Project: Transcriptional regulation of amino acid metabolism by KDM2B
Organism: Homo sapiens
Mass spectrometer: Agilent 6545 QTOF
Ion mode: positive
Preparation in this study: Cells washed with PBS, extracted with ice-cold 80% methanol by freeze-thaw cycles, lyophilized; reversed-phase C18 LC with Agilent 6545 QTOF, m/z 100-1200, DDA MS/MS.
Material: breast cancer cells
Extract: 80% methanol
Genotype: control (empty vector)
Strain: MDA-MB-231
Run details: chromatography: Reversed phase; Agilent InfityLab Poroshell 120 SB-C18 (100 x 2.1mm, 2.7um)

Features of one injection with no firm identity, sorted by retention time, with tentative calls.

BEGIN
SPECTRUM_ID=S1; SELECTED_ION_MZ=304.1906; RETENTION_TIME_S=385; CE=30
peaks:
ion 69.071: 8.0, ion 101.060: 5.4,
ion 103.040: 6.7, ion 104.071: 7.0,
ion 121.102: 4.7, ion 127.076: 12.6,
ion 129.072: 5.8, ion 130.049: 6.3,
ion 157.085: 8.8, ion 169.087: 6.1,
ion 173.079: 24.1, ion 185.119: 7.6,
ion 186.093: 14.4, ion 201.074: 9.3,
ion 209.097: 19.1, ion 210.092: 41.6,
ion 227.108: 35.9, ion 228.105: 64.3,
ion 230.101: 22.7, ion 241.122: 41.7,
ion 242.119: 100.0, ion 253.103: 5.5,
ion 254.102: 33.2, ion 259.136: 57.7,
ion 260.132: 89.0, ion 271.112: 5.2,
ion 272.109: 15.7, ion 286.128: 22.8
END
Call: Precursor loses C2H7N to 259.136. By mass alone: 169.087 C9H13O3+, 127.076 C7H11O2+, 104.071 C4H10NO2+, 101.060 C5H9O2+, 69.071 C5H9+.

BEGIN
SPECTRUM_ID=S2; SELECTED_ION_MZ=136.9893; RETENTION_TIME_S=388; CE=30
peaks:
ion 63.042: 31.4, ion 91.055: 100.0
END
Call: Reads as iron adduct ion (FeC2H9O3+). A better scan would help confirm this. (p = 0.93)

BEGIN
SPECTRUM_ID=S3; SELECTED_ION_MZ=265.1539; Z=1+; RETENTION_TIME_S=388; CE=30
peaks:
ion 55.055: 5.1 (C4H7+), ion 72.082: 100.0 (C4H10N+ (C10H11NO3 lost)),
ion 120.081: 6.2 (C8H10N+ (C6H11NO3 lost)), ion 166.087: 15.6 (C9H12NO2+ (C5H9NO lost))
END
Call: Likely Valylphenylalanine, CC(C)C(N)C(=O)NC(Cc1ccccc1)C(=O)O or a close isomer (C14H20N2O3, [M+H]+). Likely class: Carboxylic acids and derivatives. (p = 0.77).
Structure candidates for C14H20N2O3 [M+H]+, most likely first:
  Valylphenylalanine, CC(C)C(N)C(=O)NC(Cc1ccccc1)C(=O)O 77%
  something else 23%

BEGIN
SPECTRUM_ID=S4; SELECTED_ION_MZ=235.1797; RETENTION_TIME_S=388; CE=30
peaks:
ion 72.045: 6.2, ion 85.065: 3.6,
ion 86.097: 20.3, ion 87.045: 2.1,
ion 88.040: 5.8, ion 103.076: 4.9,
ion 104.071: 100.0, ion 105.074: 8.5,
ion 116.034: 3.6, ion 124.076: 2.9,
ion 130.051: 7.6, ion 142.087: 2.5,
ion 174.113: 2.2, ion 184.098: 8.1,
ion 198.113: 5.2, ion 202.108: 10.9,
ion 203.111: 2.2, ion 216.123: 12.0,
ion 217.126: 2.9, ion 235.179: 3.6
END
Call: The ion is C14H23N2O+. A better scan would help confirm this. Some main peaks are unassigned, so the spectrum may be mixed.

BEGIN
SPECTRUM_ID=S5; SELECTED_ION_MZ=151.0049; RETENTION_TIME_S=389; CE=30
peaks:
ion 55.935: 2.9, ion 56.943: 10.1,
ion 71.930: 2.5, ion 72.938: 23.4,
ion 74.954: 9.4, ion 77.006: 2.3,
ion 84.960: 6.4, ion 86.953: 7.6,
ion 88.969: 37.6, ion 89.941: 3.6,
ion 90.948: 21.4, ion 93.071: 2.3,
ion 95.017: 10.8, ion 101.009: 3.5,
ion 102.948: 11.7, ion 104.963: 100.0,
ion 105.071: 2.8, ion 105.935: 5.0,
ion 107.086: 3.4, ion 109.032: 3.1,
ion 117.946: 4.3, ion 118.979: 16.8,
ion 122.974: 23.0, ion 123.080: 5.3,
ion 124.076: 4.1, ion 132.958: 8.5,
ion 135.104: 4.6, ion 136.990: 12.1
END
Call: Reads as inorganic or metal-containing ion. (p = 0.80)

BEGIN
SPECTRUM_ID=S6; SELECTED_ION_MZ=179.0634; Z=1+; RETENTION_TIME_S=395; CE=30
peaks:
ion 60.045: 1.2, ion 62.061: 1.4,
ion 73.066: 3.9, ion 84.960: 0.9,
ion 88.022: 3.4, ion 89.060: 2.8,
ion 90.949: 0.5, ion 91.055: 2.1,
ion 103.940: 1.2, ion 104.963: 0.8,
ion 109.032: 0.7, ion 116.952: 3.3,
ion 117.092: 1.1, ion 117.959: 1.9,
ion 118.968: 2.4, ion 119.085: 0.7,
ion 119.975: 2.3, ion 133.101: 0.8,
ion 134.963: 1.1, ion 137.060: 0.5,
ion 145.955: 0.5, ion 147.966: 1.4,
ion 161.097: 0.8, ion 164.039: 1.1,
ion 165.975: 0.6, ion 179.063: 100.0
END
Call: Reads as inorganic or metal-containing ion. A better scan would help confirm this. (p = 0.78)

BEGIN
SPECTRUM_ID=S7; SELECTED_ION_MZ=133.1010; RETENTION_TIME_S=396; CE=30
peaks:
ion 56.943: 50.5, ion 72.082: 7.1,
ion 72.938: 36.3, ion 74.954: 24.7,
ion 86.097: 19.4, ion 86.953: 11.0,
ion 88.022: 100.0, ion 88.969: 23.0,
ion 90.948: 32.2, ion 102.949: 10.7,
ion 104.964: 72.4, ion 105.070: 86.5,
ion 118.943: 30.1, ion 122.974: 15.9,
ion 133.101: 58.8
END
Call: Precursor loses C2H4 to 105.070. By mass alone: 105.070 C8H9+.

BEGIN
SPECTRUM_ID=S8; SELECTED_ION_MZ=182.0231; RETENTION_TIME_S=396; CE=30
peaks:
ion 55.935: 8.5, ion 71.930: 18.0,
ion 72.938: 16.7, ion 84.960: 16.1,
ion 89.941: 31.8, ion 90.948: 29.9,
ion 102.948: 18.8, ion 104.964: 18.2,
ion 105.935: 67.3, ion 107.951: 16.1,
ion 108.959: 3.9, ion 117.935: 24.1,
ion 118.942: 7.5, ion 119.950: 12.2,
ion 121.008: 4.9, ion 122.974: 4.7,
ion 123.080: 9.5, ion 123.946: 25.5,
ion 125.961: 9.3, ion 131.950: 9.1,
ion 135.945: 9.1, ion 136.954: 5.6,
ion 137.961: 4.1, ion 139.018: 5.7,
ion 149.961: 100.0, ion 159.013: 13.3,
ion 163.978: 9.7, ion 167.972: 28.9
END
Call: Reads as inorganic or metal-containing ion. (p = 0.80)

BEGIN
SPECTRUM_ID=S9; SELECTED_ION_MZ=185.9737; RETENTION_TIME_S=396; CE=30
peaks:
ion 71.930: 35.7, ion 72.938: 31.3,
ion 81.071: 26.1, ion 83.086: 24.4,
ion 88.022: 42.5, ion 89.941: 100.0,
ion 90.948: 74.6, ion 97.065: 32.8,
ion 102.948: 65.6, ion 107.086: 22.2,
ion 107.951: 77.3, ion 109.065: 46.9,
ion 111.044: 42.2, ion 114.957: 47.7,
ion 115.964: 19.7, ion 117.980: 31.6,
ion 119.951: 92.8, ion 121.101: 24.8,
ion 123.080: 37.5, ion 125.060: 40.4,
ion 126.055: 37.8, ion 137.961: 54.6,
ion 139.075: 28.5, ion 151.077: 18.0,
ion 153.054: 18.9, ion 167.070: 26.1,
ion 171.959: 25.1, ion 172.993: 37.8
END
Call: No confident match or formula.

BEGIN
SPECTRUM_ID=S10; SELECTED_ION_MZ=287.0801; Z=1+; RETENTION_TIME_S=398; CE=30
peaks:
ion 81.071: 5.5 (C6H9+), ion 97.006: 9.8 (CH6O3P+ (C8H15O3P lost)),
ion 99.081: 4.4 (C6H11O+ (C3H10O5P2 lost)), ion 111.021: 4.3 (C2H8O3P+ (C7H13O3P lost)),
ion 119.085: 3.9, ion 135.021: 3.0,
ion 177.068: 100.0 (C7H14O3P+ from *CC1(CC)COP(C)(=O)OC1), ion 178.072: 2.8,
ion 287.082: 11.3 (precursor)
END
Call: Likely CCC1(COP(C)(=O)OC)COP(C)(=O)OC1 (C9H20O6P2, [M+H]+). Likely class: Organooxygen compounds. (p = 0.78).
Structure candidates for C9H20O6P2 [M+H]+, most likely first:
  CCC1(COP(C)(=O)OC)COP(C)(=O)OC1 78%
  something else 22%

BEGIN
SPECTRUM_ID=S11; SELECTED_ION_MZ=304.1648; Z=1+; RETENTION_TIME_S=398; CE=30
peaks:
ion 55.055: 3.5, ion 72.082: 100.0 (C4H10N+),
ion 88.076: 3.6, ion 101.060: 6.2 (C5H9O2+),
ion 103.040: 7.9 (C4H7O3+), ion 109.066: 2.7,
ion 111.044: 5.0 (C6H7O2+ (C10H15N3O lost)), ion 123.082: 3.3,
ion 125.059: 3.6, ion 127.076: 16.4 (C7H11O2+ (C9H11N3O lost)),
ion 139.112: 6.1 (C9H15O+ (C7H7N3O2 lost)), ion 157.122: 3.5,
ion 159.091: 4.4, ion 165.091: 4.3 (C10H13O2+ (C6H9N3O lost)),
ion 167.107: 7.5 (C10H15O2+ (C6H7N3O lost)), ion 169.087: 12.8 (C9H13O3+ (C7H9N3 lost)),
ion 177.068: 7.9, ion 183.103: 2.7,
ion 185.116: 9.3, ion 187.113: 2.4,
ion 188.070: 95.4, ion 189.075: 5.1,
ion 205.097: 72.5 (C11H13N2O2+ (C5H9NO lost)), ion 206.102: 3.4,
ion 251.128: 3.7, ion 269.137: 3.2,
ion 287.081: 7.1, ion 304.168: 4.5 (precursor)
END
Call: Likely Val-trp, CC(C)C(N)C(=O)NC(Cc1c[nH]c2ccccc12)C(=O)O or a close isomer (C16H21N3O3, [M+H]+). Likely class: Carboxylic acids and derivatives. (p = 0.84).
Structure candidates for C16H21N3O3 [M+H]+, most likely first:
  Val-trp, CC(C)C(N)C(=O)NC(Cc1c[nH]c2ccccc12)C(=O)O 84%
  something else 16%

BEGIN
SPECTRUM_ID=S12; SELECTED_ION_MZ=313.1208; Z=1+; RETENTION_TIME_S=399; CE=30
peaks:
ion 57.953: 3.7, ion 72.949: 4.4,
ion 74.025: 11.0 (C2H4NO2+), ion 75.027: 5.8 (C3H7S+),
ion 91.055: 23.6 (C7H7+), ion 116.970: 4.3,
ion 120.081: 56.3 (C8H10N+ (C6H11NO4S lost)), ion 130.049: 17.1 (C5H8NO3+ (C9H13NOS lost)),
ion 149.025: 6.9, ion 166.053: 100.0 (C11H6N2+•),
ion 214.086: 7.4, ion 249.125: 37.4 (C13H17N2O3+ (CH4OS lost)),
ion 313.120: 7.9 (precursor)
END
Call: Tentatively CS(=O)CCC(NC(=O)C(N)Cc1ccccc1)C(=O)O or a related isomer (C14H20N2O4S, [M+H]+). Likely class: Carboxylic acids and derivatives. (p = 0.66).
Structure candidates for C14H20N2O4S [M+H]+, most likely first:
  CS(=O)CCC(NC(=O)C(N)Cc1ccccc1)C(=O)O 66%
  something else 34%

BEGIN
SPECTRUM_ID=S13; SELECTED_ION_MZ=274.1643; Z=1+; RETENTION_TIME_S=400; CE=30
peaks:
ion 57.071: 39.2 (C4H9+), ion 88.076: 46.4 (C4H10NO+ (C9H14O4 lost)),
ion 99.044: 33.7 (C5H7O2+ (C8H17NO3 lost)), ion 101.060: 67.6 (C5H9O2+ (C8H15NO3 lost)),
ion 109.066: 40.7 (C7H9O+ (C6H15NO4 lost)), ion 111.044: 38.5 (C6H7O2+ (C7H17NO3 lost)),
ion 123.082: 46.1 (C8H11O+ (C5H13NO4 lost)), ion 127.076: 75.8 (C7H11O2+ (C6H13NO3 lost)),
ion 142.005: 32.5, ion 169.087: 100.0 (C9H13O3+ (C4H11NO2 lost)),
ion 181.087: 84.6 (C10H13O3+ (C3H11NO2 lost)), ion 199.096: 37.6,
ion 211.096: 36.1, ion 239.093: 55.2
END
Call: Ion formula probably C13H24NO5+. (p = 0.62)

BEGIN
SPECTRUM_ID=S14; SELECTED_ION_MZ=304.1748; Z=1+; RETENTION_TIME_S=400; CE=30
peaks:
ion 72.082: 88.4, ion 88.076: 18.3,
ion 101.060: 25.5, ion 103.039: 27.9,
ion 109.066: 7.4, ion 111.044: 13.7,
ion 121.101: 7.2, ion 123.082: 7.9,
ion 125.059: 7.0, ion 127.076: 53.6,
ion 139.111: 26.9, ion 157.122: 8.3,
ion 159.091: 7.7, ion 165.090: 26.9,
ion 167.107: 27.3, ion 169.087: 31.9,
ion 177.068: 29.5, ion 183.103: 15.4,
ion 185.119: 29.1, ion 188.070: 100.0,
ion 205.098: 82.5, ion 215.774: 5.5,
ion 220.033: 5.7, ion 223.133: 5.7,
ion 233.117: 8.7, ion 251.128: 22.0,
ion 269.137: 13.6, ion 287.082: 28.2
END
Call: Ion formula probably C14H26NO6+.

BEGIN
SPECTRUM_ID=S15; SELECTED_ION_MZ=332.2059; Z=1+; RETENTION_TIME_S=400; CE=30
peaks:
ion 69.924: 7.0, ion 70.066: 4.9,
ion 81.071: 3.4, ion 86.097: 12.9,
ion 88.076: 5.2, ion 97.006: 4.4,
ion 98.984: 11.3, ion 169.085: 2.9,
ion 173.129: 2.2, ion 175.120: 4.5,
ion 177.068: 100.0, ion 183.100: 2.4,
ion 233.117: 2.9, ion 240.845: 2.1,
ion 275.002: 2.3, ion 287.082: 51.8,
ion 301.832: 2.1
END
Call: By mass alone: 88.076 C4H10NO+, 86.097 C5H12N+.

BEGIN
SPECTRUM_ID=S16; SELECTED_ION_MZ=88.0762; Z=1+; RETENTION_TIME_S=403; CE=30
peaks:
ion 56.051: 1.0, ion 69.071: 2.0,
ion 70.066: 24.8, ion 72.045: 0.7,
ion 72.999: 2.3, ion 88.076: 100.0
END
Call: Precursor loses H2O to 70.066.

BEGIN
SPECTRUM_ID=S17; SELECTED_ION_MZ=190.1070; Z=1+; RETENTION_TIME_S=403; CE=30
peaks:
ion 57.071: 2.7, ion 59.050: 4.2 (C3H7O+ (C5H9NO3 lost)),
ion 72.082: 47.8 (C4H10N+ (C4H6O4 lost)), ion 84.045: 3.6,
ion 86.007: 2.9, ion 90.018: 2.3,
ion 100.113: 2.5, ion 101.043: 3.2,
ion 118.087: 7.9 (C5H12NO2+ (C3H4O2 lost)), ion 119.017: 3.3,
ion 127.076: 2.5, ion 128.950: 5.1,
ion 130.032: 11.3, ion 144.101: 100.0 (C7H14NO2+ (CH2O2 lost)),
ion 145.106: 3.2, ion 162.058: 4.9,
ion 172.042: 6.1, ion 173.081: 2.7
END
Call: The ion is C8H16NO4+. Likely class: Carboxylic acids and derivatives. A better scan would help confirm this. (p = 0.98)

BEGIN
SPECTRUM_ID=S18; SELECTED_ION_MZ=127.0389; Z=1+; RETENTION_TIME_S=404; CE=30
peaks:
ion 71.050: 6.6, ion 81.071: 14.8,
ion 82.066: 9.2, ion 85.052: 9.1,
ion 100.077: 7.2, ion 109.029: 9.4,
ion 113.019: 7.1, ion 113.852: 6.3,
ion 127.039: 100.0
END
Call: Ion formula probably C6H7O3+.

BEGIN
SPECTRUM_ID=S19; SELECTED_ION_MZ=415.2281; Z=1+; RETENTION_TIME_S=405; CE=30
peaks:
ion 70.038: 5.3, ion 85.102: 2.5,
ion 89.060: 2.6, ion 114.055: 3.1,
ion 133.087: 2.6, ion 160.060: 100.0 (C6H10NO4+),
ion 161.064: 2.2
END
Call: Ion formula probably C16H35N2O10+. (p = 0.69).
Structure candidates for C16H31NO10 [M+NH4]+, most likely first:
  O=C(O)COCC(=O)NCCOCCOCCOCCOCCOCCO 16%
  CC(NC(=O)OCCOCCOCCOCCOCCOCCO)C(=O)O (in silico) 7%
  O=C(O)C(=O)N(CCO)CCOCCOCCOCCOCCOCCO (in silico) 4%
  something else 73%
